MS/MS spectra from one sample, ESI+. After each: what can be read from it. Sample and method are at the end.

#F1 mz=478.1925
478.1949 3 = C20H32NO12+ (precursor), 322.8027 3, 315.7403 3, 285.1337 10 = C14H21O6+, 267.1228 100 = C14H19O5+, 178.2246 5, 154.9582 3, 151.8758 3, 146.1422 3, 126.9240 3
ID: Best ion formula, uncertain: C20H32NO12+. (p = 0.70). Energy setting: 15.

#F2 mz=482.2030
482.2024 100 = C23H32NO10+ (precursor), 422.0995 7, 306.1703 83 = C17H24NO4+
ID: Best ion formula, uncertain: C23H32NO10+. (p = 0.66). Energy setting: 10.

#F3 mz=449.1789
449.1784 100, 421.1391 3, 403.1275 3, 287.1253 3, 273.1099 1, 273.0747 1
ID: Ion C21H30NaO9+, likely [M+Na]+ of C21H30O9; structure open. Energy setting: 15.

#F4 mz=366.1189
366.1207 34 = C17H20NO8+ (precursor), 325.0380 6, 320.2036 6, 301.0714 26 = C16H13O6+ (CH7NO2 lost), 206.0662 45 = C7H12NO6+, 197.0630 11, 190.0868 82 = C11H12NO2+, 188.0558 25 = C7H10NO5+, 185.0598 20 = C12H9O2+, 178.2255 16, 173.1171 9, 161.0600 100 = C10H9O2+, 160.1205 8, 155.1068 7 = C9H15O2+
ID: Best ion formula, uncertain: C17H20NO8+. (p = 0.71). Energy setting: 15.

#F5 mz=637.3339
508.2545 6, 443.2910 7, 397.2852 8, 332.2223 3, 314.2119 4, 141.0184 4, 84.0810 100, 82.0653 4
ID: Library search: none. Candidate ion formulas, none certain: C32H49N2O11+ (100% of fragment height). Low-mass fragments fit 84.0810 C5H10N+. Energy setting: 40.

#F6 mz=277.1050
277.1053 100 = C13H18NaO5+ (precursor), 259.1326 5, 259.0944 75 = C13H16NaO4+ (H2O lost), 249.0422 9, 231.1129 10, 231.0312 3, 215.1044 3, 193.0496 4 = C10H9O4+ (C3H9NaO lost), 85.0286 10 = C4H5O2+
ID: Ion C13H18NaO5+, likely [M+Na]+ of C13H18O5; structure open. (p = 0.89). Energy setting: 15.

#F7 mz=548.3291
548.3293 100 = C23H50NO13+ (precursor), 531.2665 6, 517.2865 36 = C22H45O13+ (CH5N lost), 429.2326 3 = C18H37O11+, 323.1710 3, 279.1445 4 = C12H23O7+, 235.1181 11 = C10H19O6+, 221.1384 4 = C10H21O5+, 191.0919 6 = C8H15O5+, 177.1126 12 = C8H17O4+, 147.0653 5 = C6H11O4+, 133.0863 22 = C6H13O3+, 103.0393 21 = C4H7O3+, 89.0601 8 = C4H9O2+
ID: Best ion formula, uncertain: C23H50NO13+. This spectrum alone may not be enough to confirm it. (p = 0.62). Energy setting: 15.
Ranked candidates for C23H46O13 [M+NH4]+: O=COCCOCCOCCOCCOCCOCCOCCOCCOCCOCCOCCO (in silico): 0.11; none of these: 0.89

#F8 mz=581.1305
423.0964 7 = C16H23O11S+, 405.0863 5 = C16H21O10S+, 325.1414 100 = C18H22NaO4+, 307.1308 59 = C18H20NaO3+, 199.0212 4
ID: Ion C24H30NaO13S+, likely [M+Na]+ of C24H30O13S; structure open. (p = 0.82). Energy setting: 40.

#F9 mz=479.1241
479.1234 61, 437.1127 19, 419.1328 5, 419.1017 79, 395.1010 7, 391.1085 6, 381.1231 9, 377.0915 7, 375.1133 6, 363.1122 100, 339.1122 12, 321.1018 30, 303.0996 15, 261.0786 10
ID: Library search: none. Candidate ion formulas, none certain: C20H23N4O8S+ (88% of fragment height). Precursor loses C2H2O to 437.1127. Energy setting: 15.

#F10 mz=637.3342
637.3342 100 = C32H49N2O11+ (precursor), 591.3295 19 = C31H47N2O9+ (CH2O2 lost), 500.7938 4, 461.3017 4 = C26H41N2O5+, 461.2228 4, 443.2912 89 = C26H39N2O4+, 443.2117 5, 441.9376 4, 397.2854 14 = C25H37N2O2+, 275.8435 4, 178.2282 8, 153.9994 7 = C2H4NO7+, 141.0184 7 = C6H5O4+, 84.0811 46 = C5H10N+
ID: Best ion formula, uncertain: C32H49N2O11+. (p = 0.55). Energy setting: 25.

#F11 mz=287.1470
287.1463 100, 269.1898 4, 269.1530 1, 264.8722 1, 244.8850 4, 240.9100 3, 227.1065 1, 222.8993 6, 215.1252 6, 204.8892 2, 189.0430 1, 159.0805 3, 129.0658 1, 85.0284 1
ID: The ion is C12H24NaO6+. A better scan would help confirm this. Energy setting: 20.

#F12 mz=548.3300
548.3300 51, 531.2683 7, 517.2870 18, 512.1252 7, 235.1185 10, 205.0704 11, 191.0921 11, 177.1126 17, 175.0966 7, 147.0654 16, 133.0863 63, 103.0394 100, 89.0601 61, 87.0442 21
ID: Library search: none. No confident formula. Precursor loses CH5N to 517.2870. Low-mass fragments fit 147.0654 C6H11O4+, 133.0863 C6H13O3+, 103.0394 C4H7O3+, 89.0601 C4H9O2+, 87.0442 C4H7O2+. Energy setting: 25.

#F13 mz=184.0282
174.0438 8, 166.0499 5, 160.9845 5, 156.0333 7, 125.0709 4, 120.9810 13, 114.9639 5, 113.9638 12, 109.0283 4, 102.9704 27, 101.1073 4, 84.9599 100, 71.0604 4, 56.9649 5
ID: Likely inorganic or metal-containing ion. (p = 0.80). Energy setting: 30.

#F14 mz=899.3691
884.6177 5, 880.1674 6, 863.7737 5, 799.3824 5, 754.7425 6, 655.5177 5, 478.5128 5, 464.2034 100 = C22H30N3O8+, 446.1926 7 = C22H28N3O7+, 436.1728 5 = C20H26N3O8+, 373.3651 5, 361.1426 5, 344.1621 5, 202.1064 5
ID: Best ion formula, uncertain: C42H55N6O16+. A better scan would help confirm this. (p = 0.71). Energy setting: 15.

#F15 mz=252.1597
252.1596 100 = C14H22NO3+ (precursor), 247.0855 2, 234.1490 25 = C14H20NO2+ (H2O lost), 229.0749 6, 228.9240 2, 228.9133 8, 224.0919 1, 210.9509 1, 210.9029 2, 206.1541 7 = C13H20NO+ (CH2O2 lost), 200.9188 3, 155.9747 1, 114.0665 6, 104.1070 2 = C5H14NO+
ID: Ion C14H22NO3+, likely [M+H]+ of C14H21NO3; structure open. A better scan would help confirm this. (p = 0.91). Energy setting: 20.

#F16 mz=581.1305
423.0962 6 = C16H23O11S+, 325.1413 100 = C18H22NaO4+, 307.1307 42 = C18H20NaO3+
ID: Ion C24H30NaO13S+, likely [M+Na]+ of C24H30O13S; structure open. (p = 0.84). Energy setting: 30.

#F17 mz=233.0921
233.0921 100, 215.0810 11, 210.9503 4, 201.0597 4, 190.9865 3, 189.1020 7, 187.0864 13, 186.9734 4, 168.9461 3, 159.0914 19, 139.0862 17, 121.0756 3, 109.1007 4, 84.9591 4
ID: Best ion formula, uncertain: C12H13N2O3+. Energy setting: 25.

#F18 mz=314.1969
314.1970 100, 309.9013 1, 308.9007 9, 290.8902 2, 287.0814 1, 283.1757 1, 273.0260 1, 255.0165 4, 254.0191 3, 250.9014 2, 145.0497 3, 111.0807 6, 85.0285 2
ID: Best ion formula, uncertain: C16H28NO5+. This spectrum alone may not be enough to confirm it. Energy setting: 15.

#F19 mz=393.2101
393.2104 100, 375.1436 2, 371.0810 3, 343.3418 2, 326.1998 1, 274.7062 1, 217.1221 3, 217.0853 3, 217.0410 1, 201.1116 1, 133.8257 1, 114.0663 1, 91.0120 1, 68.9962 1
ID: Best ion formula, uncertain: C16H34NaO9+. This ion alone may not settle the call. Energy setting: 10.

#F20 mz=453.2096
453.2092 100 = C21H34NaO9+ (precursor), 277.1418 2 = C14H22NaO4+, 277.1047 3 = C13H18NaO5+
ID: Best ion formula, uncertain: C21H34NaO9+. A better scan would help confirm this. (p = 0.73). Energy setting: 10.

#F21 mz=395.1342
395.1341 39 = C19H23O9+ (precursor), 219.1018 100 = C13H15O3+
ID: Best ion formula, uncertain: C19H23O9+. (p = 0.68). Energy setting: 20.

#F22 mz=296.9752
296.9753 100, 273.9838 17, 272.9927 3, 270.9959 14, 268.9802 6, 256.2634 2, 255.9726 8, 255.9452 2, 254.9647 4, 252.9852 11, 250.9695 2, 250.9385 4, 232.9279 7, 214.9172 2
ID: Likely inorganic or metal-containing ion. (p = 0.65). Energy setting: 10.

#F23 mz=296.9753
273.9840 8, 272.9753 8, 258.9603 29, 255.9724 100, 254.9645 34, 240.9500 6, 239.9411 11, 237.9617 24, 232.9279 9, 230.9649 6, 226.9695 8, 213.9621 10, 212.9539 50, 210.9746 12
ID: Likely inorganic or metal-containing ion. (p = 0.80). Energy setting: 30.

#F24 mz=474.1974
474.2006 14 = C21H32NO11+ (precursor), 439.7317 6, 367.8779 7, 328.0945 6, 307.1493 6, 263.1279 100 = C15H19O4+, 250.1058 6, 245.1170 21 = C15H17O3+, 136.0486 5, 134.9874 7, 128.1584 6, 66.9760 6
ID: Best ion formula, uncertain: C21H32NO11+. (p = 0.59). Energy setting: 15.

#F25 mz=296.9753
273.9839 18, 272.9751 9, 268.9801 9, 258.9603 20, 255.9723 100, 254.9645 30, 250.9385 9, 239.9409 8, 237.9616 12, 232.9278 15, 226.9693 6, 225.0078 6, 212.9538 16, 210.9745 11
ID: Likely inorganic or metal-containing ion. (p = 0.80). Energy setting: 25.

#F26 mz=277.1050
277.1050 100 = C13H18NaO5+ (precursor), 259.1338 3, 259.0943 26 = C13H16NaO4+ (H2O lost), 249.0421 4, 231.1132 4, 231.0315 1, 193.0497 1, 188.0708 1, 85.0286 2 = C4H5O2+
ID: Ion C13H18NaO5+, likely [M+Na]+ of C13H18O5; structure open. (p = 0.89). Energy setting: 10.

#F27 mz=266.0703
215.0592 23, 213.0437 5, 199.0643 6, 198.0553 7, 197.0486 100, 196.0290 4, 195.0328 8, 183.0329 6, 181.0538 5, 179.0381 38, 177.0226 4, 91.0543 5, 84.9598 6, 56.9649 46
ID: Likely calcium adduct ion: CaC11H16NO4+. (p = 0.78). Energy setting: 60.

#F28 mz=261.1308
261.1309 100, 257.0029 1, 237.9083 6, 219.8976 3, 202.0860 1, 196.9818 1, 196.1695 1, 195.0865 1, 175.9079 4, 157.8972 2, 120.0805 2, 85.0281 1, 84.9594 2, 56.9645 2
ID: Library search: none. No confident formula. Low-mass fragments fit 120.0805 C8H10N+. Energy setting: 30.

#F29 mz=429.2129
429.2136 100 = C21H33O9+ (precursor), 411.2023 11 = C21H31O8+ (H2O lost), 411.1653 7, 349.1270 6, 288.0714 3, 287.0882 3, 253.1802 10 = C15H25O3+, 253.1563 3, 253.1425 7, 235.1696 84 = C15H23O2+, 235.1336 4 = C14H19O3+, 217.1590 8 = C15H21O+, 178.2262 3
ID: Best ion formula, uncertain: C21H33O9+. (p = 0.68). Energy setting: 10.

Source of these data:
Organism listed for the study: Homo sapiens
Study: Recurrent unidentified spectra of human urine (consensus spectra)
